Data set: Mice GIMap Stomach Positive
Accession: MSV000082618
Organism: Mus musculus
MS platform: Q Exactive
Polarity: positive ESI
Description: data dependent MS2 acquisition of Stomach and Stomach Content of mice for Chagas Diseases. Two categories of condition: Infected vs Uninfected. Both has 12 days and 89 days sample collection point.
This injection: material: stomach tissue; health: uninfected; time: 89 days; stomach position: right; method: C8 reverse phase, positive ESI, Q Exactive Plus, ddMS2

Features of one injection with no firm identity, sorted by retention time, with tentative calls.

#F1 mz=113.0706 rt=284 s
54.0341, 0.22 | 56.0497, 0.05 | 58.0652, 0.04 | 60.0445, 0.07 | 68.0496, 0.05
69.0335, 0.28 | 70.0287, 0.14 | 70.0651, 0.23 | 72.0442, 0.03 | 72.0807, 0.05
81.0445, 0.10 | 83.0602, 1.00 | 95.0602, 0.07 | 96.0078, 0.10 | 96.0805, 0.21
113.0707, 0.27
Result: Likely formula C5H8N2O ([M+H]+, ion C5H9N2O+). (p = 0.73).
Possible structures for C5H8N2O [M+H]+ (probability): 2H-pyrimidin-1-ylmethanol, OCN1C=CC=NC1: 13%; something else: 87%

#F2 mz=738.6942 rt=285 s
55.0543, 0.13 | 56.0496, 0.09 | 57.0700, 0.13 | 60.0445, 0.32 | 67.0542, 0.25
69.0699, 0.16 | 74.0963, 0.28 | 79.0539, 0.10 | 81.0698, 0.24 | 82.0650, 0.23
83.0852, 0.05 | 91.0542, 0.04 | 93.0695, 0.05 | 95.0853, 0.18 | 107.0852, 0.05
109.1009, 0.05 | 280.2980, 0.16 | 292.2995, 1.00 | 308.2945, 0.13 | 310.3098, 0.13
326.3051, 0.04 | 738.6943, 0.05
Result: Fragments: 292.2995 C20H38N+, 60.0445 C2H6NO+. Tentatively the lipid Cer 46:1;O4 (C46H91NO5, [M+H]+). (p = 0.62)

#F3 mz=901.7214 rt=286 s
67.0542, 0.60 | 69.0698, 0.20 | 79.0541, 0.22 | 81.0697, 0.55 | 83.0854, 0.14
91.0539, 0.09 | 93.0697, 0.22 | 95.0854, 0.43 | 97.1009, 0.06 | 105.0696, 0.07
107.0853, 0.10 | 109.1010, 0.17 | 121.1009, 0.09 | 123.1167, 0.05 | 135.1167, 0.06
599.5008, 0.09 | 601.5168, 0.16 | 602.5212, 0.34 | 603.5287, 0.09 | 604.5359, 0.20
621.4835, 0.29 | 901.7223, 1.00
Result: Fragment formulas: 95.0854 C7H11+, 81.0697 C6H9+, 67.0542 C5H7+. Tentative composition C57H98NaO6+.

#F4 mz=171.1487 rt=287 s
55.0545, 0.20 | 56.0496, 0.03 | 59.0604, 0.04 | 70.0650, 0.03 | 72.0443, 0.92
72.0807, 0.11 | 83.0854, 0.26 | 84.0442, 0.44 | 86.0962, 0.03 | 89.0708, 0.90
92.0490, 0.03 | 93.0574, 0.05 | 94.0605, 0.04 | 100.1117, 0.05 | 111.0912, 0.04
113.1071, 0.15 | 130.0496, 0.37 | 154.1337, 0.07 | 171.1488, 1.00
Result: Likely formula C9H18N2O ([M+H]+, ion C9H19N2O+). (p = 0.80)

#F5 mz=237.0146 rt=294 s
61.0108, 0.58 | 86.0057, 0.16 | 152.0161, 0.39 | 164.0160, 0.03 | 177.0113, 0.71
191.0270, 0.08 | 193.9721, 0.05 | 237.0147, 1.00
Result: Main product ions: 191.0270 C9H7N2OS+, 177.0113 C8H5N2OS+, 152.0161 C7H6NOS+, 86.0057 C3H4NS+, 61.0108 C2H5S+. [M+H]+ of C10H8N2OS2; best candidate, uncertain: 2-(4,5-dihydro-1,3-thiazol-2-yl)-1,3-benzothiazol-6-ol, Oc1ccc2nc(C3=NCCS3)sc2c1. (p = 0.54).
Possible structures for C10H8N2OS2 [M+H]+ (probability): 2-(4,5-dihydro-1,3-thiazol-2-yl)-1,3-benzothiazol-6-ol, Oc1ccc2nc(C3=NCCS3)sc2c1: 54%; something else: 46%

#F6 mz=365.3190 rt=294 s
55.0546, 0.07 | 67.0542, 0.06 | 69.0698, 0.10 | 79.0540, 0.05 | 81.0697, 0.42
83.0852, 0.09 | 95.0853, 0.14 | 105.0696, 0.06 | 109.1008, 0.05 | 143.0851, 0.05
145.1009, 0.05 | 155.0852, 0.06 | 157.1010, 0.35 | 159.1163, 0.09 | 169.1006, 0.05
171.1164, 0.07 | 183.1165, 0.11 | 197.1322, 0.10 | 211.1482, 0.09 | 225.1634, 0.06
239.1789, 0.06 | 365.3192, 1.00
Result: Main product ions: 197.1322 C15H17+, 183.1165 C14H15+, 157.1010 C12H13+, 95.0853 C7H11+, 81.0697 C6H9+, 69.0698 C5H9+. Likely formula C27H44O2 ([M+H-2H2O]+, ion C27H41+). (p = 0.84)

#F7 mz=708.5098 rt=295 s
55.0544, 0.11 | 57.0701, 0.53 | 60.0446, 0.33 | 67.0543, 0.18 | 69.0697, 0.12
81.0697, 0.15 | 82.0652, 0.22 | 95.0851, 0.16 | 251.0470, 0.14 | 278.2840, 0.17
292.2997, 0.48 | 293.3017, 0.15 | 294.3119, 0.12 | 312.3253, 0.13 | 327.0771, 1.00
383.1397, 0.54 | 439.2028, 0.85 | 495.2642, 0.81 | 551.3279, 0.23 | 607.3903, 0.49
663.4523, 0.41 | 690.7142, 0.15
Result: Tentative composition C49H67NNaO+. (p = 0.54)

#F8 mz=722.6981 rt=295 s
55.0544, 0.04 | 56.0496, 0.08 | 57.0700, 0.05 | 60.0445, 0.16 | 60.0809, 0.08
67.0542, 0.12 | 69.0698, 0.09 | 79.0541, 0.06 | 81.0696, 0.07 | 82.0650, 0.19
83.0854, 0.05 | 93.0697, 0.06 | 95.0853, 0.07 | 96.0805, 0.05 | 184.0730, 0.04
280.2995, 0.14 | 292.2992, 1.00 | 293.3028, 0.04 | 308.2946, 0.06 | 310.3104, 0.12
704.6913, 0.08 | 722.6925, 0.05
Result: Main product ions: 292.2992 C20H38N+, 82.0650 C5H8N+. Likely formula C46H91NO4 ([M+H]+, ion C46H92NO4+). (p = 0.89)

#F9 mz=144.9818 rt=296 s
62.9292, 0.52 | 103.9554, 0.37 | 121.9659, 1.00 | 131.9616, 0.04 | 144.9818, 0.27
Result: Reads as inorganic or metal-containing ion. (p = 0.80)

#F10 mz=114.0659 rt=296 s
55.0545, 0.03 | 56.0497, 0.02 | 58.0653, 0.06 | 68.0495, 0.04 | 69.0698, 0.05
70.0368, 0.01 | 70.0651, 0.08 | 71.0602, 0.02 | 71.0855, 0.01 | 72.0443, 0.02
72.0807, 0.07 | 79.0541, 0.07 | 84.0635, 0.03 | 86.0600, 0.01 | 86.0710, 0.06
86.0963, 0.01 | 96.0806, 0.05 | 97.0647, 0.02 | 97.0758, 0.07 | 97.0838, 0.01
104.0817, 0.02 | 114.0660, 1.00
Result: The ion is C4H8N3O+.

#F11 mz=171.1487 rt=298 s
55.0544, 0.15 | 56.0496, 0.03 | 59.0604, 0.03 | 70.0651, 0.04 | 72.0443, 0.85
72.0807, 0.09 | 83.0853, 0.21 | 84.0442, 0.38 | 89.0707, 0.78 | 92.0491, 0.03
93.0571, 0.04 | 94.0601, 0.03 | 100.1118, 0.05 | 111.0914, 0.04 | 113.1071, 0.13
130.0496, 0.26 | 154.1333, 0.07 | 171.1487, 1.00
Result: Likely formula C9H18N2O ([M+H]+, ion C9H19N2O+). (p = 0.80)

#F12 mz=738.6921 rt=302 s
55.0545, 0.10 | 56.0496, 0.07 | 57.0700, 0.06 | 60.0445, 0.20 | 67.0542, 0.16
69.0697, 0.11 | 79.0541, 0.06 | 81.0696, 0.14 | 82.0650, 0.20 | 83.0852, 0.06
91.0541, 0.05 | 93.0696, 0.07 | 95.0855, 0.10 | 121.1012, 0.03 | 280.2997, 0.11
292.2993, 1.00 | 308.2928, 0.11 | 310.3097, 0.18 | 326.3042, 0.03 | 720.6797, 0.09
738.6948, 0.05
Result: Tentatively the lipid Cer 46:1;O4 (C46H91NO5, [M+H]+). (p = 0.62)

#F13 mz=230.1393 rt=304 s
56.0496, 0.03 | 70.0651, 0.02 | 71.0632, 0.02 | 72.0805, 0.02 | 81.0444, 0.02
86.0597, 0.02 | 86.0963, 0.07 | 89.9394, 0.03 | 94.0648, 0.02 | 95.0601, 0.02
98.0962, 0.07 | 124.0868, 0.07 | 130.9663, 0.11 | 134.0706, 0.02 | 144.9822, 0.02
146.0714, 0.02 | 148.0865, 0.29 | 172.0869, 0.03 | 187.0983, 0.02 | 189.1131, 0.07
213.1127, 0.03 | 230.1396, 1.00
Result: Likely formula C12H15N5 ([M+H]+, ion C12H16N5+). (p = 0.71)

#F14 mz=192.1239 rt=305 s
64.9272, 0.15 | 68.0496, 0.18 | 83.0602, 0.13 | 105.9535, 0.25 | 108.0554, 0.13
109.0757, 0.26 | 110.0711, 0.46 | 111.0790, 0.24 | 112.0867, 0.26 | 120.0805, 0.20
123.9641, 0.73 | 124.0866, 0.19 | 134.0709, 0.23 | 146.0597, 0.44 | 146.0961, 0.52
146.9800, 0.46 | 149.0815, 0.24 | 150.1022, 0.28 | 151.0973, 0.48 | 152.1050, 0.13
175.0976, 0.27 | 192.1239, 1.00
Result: Tentative composition C9H14N5+. (p = 0.57)

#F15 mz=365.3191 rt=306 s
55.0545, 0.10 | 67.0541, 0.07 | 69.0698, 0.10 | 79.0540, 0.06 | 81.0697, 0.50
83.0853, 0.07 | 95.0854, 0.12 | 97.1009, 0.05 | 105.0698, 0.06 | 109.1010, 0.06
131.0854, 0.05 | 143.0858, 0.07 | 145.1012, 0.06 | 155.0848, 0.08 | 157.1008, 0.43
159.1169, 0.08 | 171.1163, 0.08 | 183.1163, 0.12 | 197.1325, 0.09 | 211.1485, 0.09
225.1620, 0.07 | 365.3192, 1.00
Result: Fragments: 183.1163 C14H15+, 157.1008 C12H13+, 95.0854 C7H11+, 81.0697 C6H9+. Likely formula C27H44O2 ([M+H-2H2O]+, ion C27H41+). (p = 0.84)

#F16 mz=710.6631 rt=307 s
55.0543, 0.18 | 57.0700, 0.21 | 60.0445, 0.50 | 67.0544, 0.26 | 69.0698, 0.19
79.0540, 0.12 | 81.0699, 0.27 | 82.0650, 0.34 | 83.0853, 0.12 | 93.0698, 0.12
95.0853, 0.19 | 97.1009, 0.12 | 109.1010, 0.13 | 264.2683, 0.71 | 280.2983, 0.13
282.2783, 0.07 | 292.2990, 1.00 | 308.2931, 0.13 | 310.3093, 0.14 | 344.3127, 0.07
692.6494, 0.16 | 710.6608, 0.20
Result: Tentative composition C44H88NO5+. (p = 0.71)

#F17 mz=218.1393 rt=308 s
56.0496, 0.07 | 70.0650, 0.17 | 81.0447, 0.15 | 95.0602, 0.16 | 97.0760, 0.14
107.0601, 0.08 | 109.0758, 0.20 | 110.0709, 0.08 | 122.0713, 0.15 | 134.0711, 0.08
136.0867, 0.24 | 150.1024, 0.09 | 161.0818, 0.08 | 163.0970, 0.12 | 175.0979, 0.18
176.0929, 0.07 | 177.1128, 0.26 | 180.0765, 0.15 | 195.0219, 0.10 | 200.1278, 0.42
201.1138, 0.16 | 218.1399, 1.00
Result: The ion is C11H16N5+. A better scan would help confirm this. (p = 0.92)

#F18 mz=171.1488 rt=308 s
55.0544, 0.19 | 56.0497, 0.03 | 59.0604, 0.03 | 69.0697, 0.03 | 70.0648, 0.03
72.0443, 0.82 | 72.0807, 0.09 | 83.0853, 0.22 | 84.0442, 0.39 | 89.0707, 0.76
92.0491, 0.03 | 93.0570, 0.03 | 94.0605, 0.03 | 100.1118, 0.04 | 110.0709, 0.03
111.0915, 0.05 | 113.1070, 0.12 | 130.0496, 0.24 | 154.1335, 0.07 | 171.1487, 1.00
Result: Fragment formulas: 89.0707 C3H9N2O+, 84.0442 C4H6NO+, 72.0443 C3H6NO+. Likely formula C9H18N2O ([M+H]+, ion C9H19N2O+). (p = 0.88).
Possible structures for C9H18N2O [M+H]+ (probability): 3-Cyclohexyl-1,1-dimethylurea, CN(C)C(=O)NC1CCCCC1: 24%; something else: 76%

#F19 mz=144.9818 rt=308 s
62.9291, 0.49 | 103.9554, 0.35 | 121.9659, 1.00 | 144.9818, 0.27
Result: Reads as inorganic or metal-containing ion. (p = 0.80)

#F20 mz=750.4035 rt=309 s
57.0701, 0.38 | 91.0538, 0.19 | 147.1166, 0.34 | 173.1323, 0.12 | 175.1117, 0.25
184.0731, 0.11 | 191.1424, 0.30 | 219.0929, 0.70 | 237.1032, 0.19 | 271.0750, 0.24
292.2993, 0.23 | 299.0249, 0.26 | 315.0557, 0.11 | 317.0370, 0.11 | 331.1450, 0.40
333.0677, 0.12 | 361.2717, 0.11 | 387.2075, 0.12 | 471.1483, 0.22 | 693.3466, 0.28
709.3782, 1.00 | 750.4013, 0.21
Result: Tentative composition C39H60NO13+. This spectrum alone may not be enough to confirm it. (p = 0.57)

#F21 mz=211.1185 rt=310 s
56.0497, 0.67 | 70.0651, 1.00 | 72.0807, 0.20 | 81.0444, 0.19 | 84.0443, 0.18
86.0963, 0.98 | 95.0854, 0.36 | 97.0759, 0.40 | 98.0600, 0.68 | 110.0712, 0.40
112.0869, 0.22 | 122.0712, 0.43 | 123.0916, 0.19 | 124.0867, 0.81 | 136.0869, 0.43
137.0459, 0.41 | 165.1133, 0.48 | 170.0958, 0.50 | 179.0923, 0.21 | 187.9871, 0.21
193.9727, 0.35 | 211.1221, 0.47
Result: Tentative composition C9H15N4O2+. (p = 0.51)

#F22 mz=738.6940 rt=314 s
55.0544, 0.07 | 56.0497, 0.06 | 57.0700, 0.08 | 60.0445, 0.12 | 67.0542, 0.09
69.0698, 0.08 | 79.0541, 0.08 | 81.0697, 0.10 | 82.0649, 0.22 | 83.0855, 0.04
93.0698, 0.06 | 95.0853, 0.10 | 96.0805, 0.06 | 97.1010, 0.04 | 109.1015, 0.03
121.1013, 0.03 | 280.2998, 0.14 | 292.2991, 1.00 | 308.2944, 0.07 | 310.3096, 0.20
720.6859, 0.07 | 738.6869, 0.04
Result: Fragments: 292.2991 C20H38N+, 82.0649 C5H8N+. Tentative composition C46H92NO5+. (p = 0.71)
